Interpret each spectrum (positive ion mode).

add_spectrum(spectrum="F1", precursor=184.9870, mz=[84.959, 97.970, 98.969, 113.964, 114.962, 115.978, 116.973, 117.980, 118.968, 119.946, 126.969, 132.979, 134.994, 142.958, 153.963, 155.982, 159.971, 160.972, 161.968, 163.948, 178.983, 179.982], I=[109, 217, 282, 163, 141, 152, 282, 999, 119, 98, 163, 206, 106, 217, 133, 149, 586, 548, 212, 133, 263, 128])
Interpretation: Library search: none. No confident formula. RT = 1.6 min

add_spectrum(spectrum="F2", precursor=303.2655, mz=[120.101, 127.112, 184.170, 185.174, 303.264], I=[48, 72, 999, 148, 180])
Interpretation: Tentatively CCCCCCCC(=O)NCCC[N+](C)(C)CC(O)CO (C16H35N2O3, [M]+). (p = 0.51). RT = 2.7 min.
Peak formulas, by exact mass: 303.264 precursor | 184.170 C11H22NO+ | 127.112 C8H15O+ | 120.101 C5H14NO2+
Ranked candidates for C16H35N2O3 [M]+: CCCCCCCC(=O)NCCC[N+](C)(C)CC(O)CO, p=51% | none of these, p=49%

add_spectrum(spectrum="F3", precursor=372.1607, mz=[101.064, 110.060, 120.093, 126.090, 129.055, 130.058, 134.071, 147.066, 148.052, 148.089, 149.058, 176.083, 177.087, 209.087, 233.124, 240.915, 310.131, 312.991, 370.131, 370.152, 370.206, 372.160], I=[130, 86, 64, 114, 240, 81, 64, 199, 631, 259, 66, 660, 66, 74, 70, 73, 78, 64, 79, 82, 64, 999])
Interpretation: Tentatively Trazodone, O=c1n(CCCN2CCN(c3cccc(Cl)c3)CC2)nc2ccccn12 (C19H22ClN5O, [M+H]+). Class: Diazinanes. (p = 0.58). RT = 2.9 min.
Peak formulas, by exact mass: 372.160 precursor | 147.066 C7H7N4+ | 134.071 C7H8N3+ | 110.060 C6H8NO+
Ranked candidates for C19H22ClN5O [M+H]+: Trazodone, O=c1n(CCCN2CCN(c3cccc(Cl)c3)CC2)nc2ccccn12, p=58% | O=c1n(CCCN2CCN(c3ccc(Cl)cc3)CC2)nc2ccccn12, p=3% | none of these, p=39%

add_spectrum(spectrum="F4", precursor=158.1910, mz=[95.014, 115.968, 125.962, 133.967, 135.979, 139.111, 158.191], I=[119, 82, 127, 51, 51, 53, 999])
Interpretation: Best ion formula, uncertain: C10H24N+. RT = 2.9 min

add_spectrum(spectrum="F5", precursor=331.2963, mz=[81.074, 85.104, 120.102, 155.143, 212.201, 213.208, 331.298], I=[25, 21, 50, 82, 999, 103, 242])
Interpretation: Tentatively CCCCCCCCCC(=O)NCCC[N+](C)(C)CC(O)CO (C18H39N2O3, [M]+). Class: Fatty Acyls. (p = 0.50). RT = 3.1 min.
Peak formulas, by exact mass: 331.298 precursor | 212.201 C13H26NO+ | 155.143 C10H19O+ | 120.102 C5H14NO2+
Ranked candidates for C18H39N2O3 [M]+: CCCCCCCCCC(=O)NCCC[N+](C)(C)CC(O)CO, p=50% | none of these, p=50%

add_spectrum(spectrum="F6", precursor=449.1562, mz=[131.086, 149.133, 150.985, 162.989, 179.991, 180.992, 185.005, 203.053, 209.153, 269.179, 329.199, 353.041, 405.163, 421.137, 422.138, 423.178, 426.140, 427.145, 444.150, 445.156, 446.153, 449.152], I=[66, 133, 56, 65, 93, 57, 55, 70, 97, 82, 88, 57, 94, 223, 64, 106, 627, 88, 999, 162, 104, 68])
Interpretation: Best ion formula, uncertain: C19H31KNaO8+. This ion alone may not settle the call. Some main peaks are unassigned, so the spectrum may be mixed. RT = 3.6 min

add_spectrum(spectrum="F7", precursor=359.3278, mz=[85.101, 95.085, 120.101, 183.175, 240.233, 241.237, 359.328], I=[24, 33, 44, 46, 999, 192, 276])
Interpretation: Likely CCCCCCCCCCCC(=O)NCCC[N+](C)(C)CC(O)CO or a close isomer (C20H43N2O3, [M]+). Class: Fatty Acyls. (p = 0.74). RT = 3.7 min.
Peak formulas, by exact mass: 359.328 precursor | 240.233 C15H30NO+ | 183.175 C12H23O+ | 120.101 C5H14NO2+
Ranked candidates for C20H43N2O3 [M]+: CCCCCCCCCCCC(=O)NCCC[N+](C)(C)CC(O)CO, p=74% | none of these, p=26%

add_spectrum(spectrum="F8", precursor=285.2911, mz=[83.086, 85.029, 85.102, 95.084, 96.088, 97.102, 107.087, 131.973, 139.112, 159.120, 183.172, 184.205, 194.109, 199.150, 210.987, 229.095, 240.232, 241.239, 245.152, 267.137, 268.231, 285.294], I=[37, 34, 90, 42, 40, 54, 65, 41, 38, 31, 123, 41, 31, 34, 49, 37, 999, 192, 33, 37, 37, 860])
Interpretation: Likely N-[3-(Dimethylamino)propyl]dodecanamide, CCCCCCCCCCCC(=O)NCCCN(C)C or a close isomer (C17H36N2O, [M+H]+). Class: Fatty Acyls. (p = 0.85). RT = 3.9 min.
Peak formulas, by exact mass: 285.294 precursor | 240.232 C15H30NO+ | 184.205 C12H26N+ | 107.087 C8H11+ | 97.102 C7H13+ | 85.102 C6H13+
Ranked candidates for C17H36N2O [M+H]+: N-[3-(Dimethylamino)propyl]dodecanamide, CCCCCCCCCCCC(=O)NCCCN(C)C, p=85% | none of these, p=15%

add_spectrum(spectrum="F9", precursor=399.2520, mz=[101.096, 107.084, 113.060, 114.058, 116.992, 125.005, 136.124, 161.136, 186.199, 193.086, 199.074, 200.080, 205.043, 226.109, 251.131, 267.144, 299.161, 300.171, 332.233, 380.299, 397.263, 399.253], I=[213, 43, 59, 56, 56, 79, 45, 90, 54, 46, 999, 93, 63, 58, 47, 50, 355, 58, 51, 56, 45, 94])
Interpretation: Tentatively Tri(butoxyethyl)phosphate, CCCCOCCOP(=O)(OCCOCCCC)OCCOCCCC (C18H39O7P, [M+H]+). Class: Organic phosphoric acids and derivatives. (p = 0.58). RT = 4.3 min.
Peak formulas, by exact mass: 399.253 precursor | 299.161 C12H28O6P+ | 193.086 C11H13O3+ | 113.060 C6H9O2+ | 101.096 C6H13O+
Ranked candidates for C18H39O7P [M+H]+: Tri(butoxyethyl)phosphate, CCCCOCCOP(=O)(OCCOCCCC)OCCOCCCC, p=71% | tris[1-(2-methylpropoxy)ethyl] phosphate, CC(C)COC(C)OP(=O)(OC(C)OCC(C)C)OC(C)OCC(C)C, p=8% | tris(1-propoxypropyl) phosphate, CCCOC(CC)OP(=O)(OC(CC)OCCC)OC(CC)OCCC, p=5% | none of these, p=16%

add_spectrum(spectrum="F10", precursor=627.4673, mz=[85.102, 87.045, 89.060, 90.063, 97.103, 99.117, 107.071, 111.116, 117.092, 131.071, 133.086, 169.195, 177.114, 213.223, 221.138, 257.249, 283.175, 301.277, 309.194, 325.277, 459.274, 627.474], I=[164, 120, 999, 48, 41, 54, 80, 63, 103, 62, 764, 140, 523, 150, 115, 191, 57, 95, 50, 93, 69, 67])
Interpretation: [M+H]+ of C32H66O11; a weak lead is CCCCCCCCCCCCOCCOCCOCCOCCOCCOCCOCCOCCOCCOCCO or something close to it. Class: Organooxygen compounds. (p = 0.52). RT = 4.8 min.
Peak formulas, by exact mass: 627.474 precursor | 325.277 C20H37O3+ | 309.194 C14H29O7+ | 301.277 C18H37O3+ | 283.175 C12H27O7+ | 257.249 C16H33O2+ | 221.138 C10H21O5+ | 213.223 C14H29O+ | 177.114 C8H17O4+ | 169.195 C12H25+ | 133.086 C6H13O3+ | 131.071 C6H11O3+ | 117.092 C6H13O2+ | 111.116 C8H15+ | 107.071 C4H11O3+ | 99.117 C7H15+ | 97.103 C7H13+ | 89.060 C4H9O2+ | 87.045 C4H7O2+ | 85.102 C6H13+
Ranked candidates for C32H66O11 [M+H]+: CCCCCCCCCCCCOCCOCCOCCOCCOCCOCCOCCOCCOCCOCCO, p=44% | none of these, p=56%

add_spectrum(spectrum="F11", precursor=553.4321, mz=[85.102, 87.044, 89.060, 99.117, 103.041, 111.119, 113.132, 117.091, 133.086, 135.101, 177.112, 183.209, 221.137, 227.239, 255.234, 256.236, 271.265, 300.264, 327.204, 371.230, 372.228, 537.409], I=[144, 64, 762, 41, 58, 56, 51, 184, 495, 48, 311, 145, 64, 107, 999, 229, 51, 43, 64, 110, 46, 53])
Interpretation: Ion C29H61O9+, likely [M+H]+ of C29H60O9; structure open. Class: Organooxygen compounds. (p = 0.90). RT = 5.2 min.
Peak formulas, by exact mass: 371.230 C16H35O9+ | 327.204 C14H31O8+ | 271.265 C17H35O2+ | 255.234 C16H31O2+ | 227.239 C15H31O+ | 221.137 C10H21O5+ | 177.112 C8H17O4+ | 135.101 C6H15O3+ | 133.086 C6H13O3+ | 117.091 C6H13O2+ | 113.132 C8H17+ | 99.117 C7H15+ | 89.060 C4H9O2+ | 87.044 C4H7O2+ | 85.102 C6H13+
Ranked candidates for C29H60O9 [M+H]+: CCCCCCCCCCCCCOCCOCCOCCOCCOCCOCCOCCOCCO, p=23% | none of these, p=77%

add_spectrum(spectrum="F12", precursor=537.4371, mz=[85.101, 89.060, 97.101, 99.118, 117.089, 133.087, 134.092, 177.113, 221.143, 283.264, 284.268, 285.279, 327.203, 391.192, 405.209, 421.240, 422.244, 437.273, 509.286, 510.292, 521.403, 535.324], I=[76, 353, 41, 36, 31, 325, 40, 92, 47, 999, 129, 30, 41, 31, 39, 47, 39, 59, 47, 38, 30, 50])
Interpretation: Ion C29H61O8+, likely [M+H]+ of C29H60O8; structure open. Class: Organooxygen compounds. A better scan would help confirm this. (p = 0.91). RT = 6.0 min.
Peak formulas, by exact mass: 327.203 C14H31O8+ | 283.264 C18H35O2+ | 97.101 C7H13+ | 85.101 C6H13+
Ranked candidates for C29H60O8 [M+H]+: CCCCCCCCCCCCCCCOCCOCCOCCOCCOCCOCCOCCO, p=33% | CC(C)CCCC(C)CCCC(C)CCOCCOCCOCCOCCOCCOCCOCCO, p=3% | none of these, p=64%

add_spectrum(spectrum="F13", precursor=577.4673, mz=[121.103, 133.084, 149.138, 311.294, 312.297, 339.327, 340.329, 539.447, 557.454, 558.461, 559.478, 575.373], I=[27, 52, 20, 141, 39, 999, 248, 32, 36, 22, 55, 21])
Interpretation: Best ion formula, uncertain: C32H65O8+. A better scan would help confirm this. (p = 0.74). RT = 7.4 min.
Peak formulas, by exact mass: 339.327 C22H43O2+ | 311.294 C20H39O2+
Ranked candidates for C32H64O8 [M+H]+: CCCCCCCCCCCCCCCCCCCC(=O)OCCOCCOCCOCCOCCOCCO (in silico), p=13% | none of these, p=87%

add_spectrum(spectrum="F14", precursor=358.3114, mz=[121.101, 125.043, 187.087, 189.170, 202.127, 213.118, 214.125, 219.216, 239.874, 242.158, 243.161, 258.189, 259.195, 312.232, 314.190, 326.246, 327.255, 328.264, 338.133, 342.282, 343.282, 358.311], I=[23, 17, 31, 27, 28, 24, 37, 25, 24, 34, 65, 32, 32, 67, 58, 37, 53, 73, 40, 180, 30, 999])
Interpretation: Best ion formula, uncertain: C24H40NO+. A better scan would help confirm this. RT = 8.3 min

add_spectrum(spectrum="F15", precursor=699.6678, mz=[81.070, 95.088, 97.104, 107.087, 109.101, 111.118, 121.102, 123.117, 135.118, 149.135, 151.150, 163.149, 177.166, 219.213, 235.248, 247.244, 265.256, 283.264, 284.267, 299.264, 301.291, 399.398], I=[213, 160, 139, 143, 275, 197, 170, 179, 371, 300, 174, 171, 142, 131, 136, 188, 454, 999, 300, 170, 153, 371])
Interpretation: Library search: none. Tentative formulas, best first: C42H87N2O5+ (81% of fragment height). Small ions: 151.150 C11H19+, 135.118 C10H15+, 121.102 C9H13+, 111.118 C8H15+, 107.087 C8H11+. RT = 9.2 min

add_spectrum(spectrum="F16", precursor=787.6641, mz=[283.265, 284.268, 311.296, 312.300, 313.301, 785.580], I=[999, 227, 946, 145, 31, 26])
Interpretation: [M+H]+ of C46H90O9; a weak lead is CCCCCCCCCCCCCCCCCC(=O)OCCOCCOCCOCCOCCOCCOC(=O)CCCCCCCCCCCCCCC or something close to it. (p = 0.65). RT = 9.2 min.
Peak formulas, by exact mass: 311.296 C20H39O2+ | 283.265 C18H35O2+
Ranked candidates for C46H90O9 [M+H]+: CCCCCCCCCCCCCCCCCC(=O)OCCOCCOCCOCCOCCOCCOC(=O)CCCCCCCCCCCCCCC, p=65% | none of these, p=35%

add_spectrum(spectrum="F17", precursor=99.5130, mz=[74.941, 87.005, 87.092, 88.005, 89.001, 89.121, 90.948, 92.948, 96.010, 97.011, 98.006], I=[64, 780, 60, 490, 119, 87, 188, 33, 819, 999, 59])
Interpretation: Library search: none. No confident formula. RT = 10.2 min

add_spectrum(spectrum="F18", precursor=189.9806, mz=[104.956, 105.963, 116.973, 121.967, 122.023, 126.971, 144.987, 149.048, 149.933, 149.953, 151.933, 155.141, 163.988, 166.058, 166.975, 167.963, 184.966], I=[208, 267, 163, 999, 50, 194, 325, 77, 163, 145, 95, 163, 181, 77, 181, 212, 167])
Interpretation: Likely inorganic or metal-containing ion. A better scan would help confirm this. (p = 0.77). RT = 11.3 min

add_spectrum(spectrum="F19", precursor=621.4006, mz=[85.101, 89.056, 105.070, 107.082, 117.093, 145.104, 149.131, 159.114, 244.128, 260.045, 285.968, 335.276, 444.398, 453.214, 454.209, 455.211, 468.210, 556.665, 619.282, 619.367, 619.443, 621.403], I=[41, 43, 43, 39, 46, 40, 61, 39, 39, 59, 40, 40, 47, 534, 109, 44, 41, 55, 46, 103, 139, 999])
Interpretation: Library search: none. No confident formula. Small ions: 117.093 C6H13O2+, 85.101 C6H13+. RT = 11.7 min

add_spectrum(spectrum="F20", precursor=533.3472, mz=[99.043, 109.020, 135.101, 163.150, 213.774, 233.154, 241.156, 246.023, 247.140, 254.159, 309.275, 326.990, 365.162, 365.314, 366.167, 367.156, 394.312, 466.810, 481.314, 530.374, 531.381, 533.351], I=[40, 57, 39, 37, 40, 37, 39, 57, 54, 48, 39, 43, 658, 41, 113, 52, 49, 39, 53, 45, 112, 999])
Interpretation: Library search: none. No confident formula. Small ions: 163.150 C12H19+, 135.101 C6H15O3+. RT = 11.7 min

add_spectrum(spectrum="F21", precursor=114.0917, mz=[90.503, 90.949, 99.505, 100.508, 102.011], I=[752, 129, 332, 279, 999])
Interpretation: Best ion formula, uncertain: C6H12NO+. May be an in-source fragment. Some main peaks are unassigned, so the spectrum may be mixed. RT = 11.9 min

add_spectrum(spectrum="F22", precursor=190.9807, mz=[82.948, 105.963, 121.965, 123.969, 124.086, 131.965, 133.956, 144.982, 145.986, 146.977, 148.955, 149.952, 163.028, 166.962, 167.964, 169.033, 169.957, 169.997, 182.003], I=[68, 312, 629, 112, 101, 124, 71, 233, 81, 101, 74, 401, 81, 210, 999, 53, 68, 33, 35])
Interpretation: Likely inorganic or metal-containing ion. (p = 0.80). RT = 12.7 min

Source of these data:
Organism: Homo sapiens
MS platform: maXis
Extract: 90% ethanol
Material: feces (swab extract)
Data set: AMG 500 09202016
